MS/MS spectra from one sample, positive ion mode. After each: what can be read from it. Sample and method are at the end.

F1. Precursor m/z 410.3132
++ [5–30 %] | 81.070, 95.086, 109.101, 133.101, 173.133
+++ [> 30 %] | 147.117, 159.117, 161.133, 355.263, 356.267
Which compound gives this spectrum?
Ion formula probably C28H41O2+. The selected precursor is its M+1 isotope peak. (p = 0.50). It comes off at 250 s.

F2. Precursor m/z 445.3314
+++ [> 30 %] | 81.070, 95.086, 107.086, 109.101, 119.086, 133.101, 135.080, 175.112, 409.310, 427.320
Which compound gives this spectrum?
Neutral losses: H2O to 427.320, 2 H2O to 409.310. Fragments with one fitting formula: 119.086 C9H11+, 109.101 C8H13+, 107.086 C8H11+, 95.086 C7H11+, 81.070 C6H9+. It comes off at 279 s.

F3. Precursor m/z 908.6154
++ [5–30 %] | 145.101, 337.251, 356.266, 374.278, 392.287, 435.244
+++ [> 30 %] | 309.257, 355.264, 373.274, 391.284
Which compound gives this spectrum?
Fragments with one fitting formula: 145.101 C11H13+. It comes off at 284 s.

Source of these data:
Organism or sample type: Mus musculus
Mass spectrometer: Q Exactive
Study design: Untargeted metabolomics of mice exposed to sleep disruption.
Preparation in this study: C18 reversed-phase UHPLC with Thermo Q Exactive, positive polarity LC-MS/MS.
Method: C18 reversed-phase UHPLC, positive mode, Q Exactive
Strain: C57BL/6N
Treatment: sleep disruption (group not specified)
Project: ONR MouseStudy
Keywords: Sleep disruption
MassIVE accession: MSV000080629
